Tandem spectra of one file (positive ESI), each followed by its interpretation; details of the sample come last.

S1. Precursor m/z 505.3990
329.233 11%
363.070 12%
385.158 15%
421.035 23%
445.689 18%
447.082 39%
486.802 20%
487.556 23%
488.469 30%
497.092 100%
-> Best ion formula, uncertain: C30H53N2O4+. This scan alone may not settle the call. Some main peaks are unassigned, so the spectrum may be mixed. tR 985 s.

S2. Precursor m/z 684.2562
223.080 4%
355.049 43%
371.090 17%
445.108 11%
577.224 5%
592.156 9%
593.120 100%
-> Best ion formula, uncertain: C24H46NO21+. This scan alone may not settle the call. Some main peaks are unassigned, so the spectrum may be mixed. tR 995 s.

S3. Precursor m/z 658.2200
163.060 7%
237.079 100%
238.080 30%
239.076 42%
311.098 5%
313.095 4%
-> Tentative formulas, best first: C25H40NO19+ (score 0.36, explains 100%). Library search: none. tR 997 s.

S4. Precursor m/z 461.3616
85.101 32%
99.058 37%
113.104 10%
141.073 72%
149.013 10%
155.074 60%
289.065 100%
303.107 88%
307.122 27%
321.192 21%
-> Best ion formula, uncertain: C29H49O4+. This scan alone may not settle the call. Some main peaks are unassigned, so the spectrum may be mixed. tR 1006 s.

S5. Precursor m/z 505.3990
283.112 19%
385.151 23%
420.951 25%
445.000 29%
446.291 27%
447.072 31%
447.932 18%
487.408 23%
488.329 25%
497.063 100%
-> Best ion formula, uncertain: C30H53N2O4+. This scan alone may not settle the call. Some main peaks are unassigned, so the spectrum may be mixed. tR 1008 s.

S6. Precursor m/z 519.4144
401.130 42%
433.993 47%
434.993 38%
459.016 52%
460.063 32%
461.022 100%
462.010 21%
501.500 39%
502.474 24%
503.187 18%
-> Best ion formula, uncertain: C31H55N2O4+. This scan alone may not settle the call. tR 1010 s.

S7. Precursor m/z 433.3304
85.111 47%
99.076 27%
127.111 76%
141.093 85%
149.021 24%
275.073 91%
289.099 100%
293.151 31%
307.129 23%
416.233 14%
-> Best ion formula, uncertain: C27H45O4+. This scan alone may not settle the call. Some main peaks are unassigned, so the spectrum may be mixed. tR 1018 s.

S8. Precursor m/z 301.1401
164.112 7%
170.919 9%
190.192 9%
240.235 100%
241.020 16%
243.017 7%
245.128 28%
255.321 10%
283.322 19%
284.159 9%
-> The ion is C16H22NaO4+. This ion alone may not settle the call. tR 1025 s.

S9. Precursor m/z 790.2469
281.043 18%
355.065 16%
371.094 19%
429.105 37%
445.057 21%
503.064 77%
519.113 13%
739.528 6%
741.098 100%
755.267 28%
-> Reads as siloxane background ion. This scan alone may not settle the call. tR 1026 s.

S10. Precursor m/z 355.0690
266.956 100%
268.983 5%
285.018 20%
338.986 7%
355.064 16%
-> Reads as siloxane background ion. This scan alone may not settle the call. tR 1029 s.

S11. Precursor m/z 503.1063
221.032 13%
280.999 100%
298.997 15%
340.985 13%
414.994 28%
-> Reads as siloxane background ion. This scan alone may not settle the call. tR 1029 s.

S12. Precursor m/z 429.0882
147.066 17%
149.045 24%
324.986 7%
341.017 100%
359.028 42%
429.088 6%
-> Reads as siloxane background ion. tR 1031 s.

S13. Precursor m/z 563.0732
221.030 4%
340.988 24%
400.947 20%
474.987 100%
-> Reads as inorganic or metal-containing ion. tR 1042 s.

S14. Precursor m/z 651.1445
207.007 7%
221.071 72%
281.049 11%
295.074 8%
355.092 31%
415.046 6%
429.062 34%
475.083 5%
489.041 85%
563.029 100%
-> Reads as siloxane background ion. This scan alone may not settle the call. tR 1046 s.

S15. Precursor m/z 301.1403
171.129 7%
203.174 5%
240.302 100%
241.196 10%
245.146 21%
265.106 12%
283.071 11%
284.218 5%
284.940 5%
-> Best ion formula, uncertain: C16H22NaO4+. This scan alone may not settle the call. tR 1048 s.

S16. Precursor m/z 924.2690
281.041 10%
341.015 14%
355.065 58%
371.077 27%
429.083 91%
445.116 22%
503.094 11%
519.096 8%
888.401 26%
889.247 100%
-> Reads as siloxane background ion. This scan alone may not settle the call. tR 1050 s.

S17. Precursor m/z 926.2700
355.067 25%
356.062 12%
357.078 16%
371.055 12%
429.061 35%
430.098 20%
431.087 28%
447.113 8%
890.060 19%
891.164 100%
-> Reads as siloxane background ion. This scan alone may not settle the call. tR 1050 s.

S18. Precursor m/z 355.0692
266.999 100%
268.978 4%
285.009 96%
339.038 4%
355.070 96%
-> Reads as siloxane background ion. tR 1052 s.

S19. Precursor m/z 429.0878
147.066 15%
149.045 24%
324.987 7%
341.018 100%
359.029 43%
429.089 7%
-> Reads as siloxane background ion. tR 1053 s.

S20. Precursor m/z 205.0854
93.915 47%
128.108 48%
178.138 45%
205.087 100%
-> The ion is C12H13O3+. This scan alone may not settle the call. tR 1057 s.

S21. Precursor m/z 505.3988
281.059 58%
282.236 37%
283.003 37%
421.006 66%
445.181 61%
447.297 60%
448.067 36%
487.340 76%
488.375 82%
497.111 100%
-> Best ion formula, uncertain: C30H53N2O4+. This scan alone may not settle the call. Some main peaks are unassigned, so the spectrum may be mixed. tR 1064 s.

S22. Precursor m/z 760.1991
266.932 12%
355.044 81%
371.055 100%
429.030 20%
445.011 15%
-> Reads as siloxane background ion. This scan alone may not settle the call. tR 1080 s.

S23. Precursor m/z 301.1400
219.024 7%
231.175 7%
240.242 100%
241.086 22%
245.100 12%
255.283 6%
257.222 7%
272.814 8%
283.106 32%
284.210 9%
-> The ion is C16H22NaO4+. This ion alone may not settle the call. tR 1081 s.

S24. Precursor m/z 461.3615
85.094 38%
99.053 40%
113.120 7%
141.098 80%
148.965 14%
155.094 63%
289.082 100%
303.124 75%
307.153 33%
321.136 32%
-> The ion is C29H49O4+. This scan alone may not settle the call. Some main peaks are unassigned, so the spectrum may be mixed. tR 1082 s.

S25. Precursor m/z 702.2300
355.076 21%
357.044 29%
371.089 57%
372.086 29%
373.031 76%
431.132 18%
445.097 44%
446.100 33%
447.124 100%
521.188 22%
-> Reads as siloxane background ion. This scan alone may not settle the call. tR 1094 s.

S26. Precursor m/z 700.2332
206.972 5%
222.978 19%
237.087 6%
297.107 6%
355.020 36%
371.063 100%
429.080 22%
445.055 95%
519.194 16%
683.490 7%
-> Reads as siloxane background ion. This scan alone may not settle the call. tR 1102 s.

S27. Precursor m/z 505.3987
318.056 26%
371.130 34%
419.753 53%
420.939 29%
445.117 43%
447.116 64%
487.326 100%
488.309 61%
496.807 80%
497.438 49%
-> Best ion formula, uncertain: C30H53N2O4+. This scan alone may not settle the call. Some main peaks are unassigned, so the spectrum may be mixed. tR 1105 s.

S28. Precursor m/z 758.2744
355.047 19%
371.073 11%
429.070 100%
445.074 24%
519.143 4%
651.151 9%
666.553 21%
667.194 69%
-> Reads as siloxane background ion. This scan alone may not settle the call. tR 1105 s.

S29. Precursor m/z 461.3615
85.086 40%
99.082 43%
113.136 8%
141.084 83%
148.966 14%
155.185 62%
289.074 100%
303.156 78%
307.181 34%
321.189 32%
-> The ion is C29H49O4+. This scan alone may not settle the call. Some main peaks are unassigned, so the spectrum may be mixed. tR 1106 s.

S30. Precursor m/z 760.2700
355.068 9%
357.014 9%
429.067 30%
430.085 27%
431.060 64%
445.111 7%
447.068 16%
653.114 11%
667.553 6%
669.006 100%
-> Reads as siloxane background ion. This scan alone may not settle the call. tR 1107 s.

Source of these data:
Instrument: LTQ Velos ETD
Run type: blank
Method: LC-MS/MS lipidomics, positive mode
Project: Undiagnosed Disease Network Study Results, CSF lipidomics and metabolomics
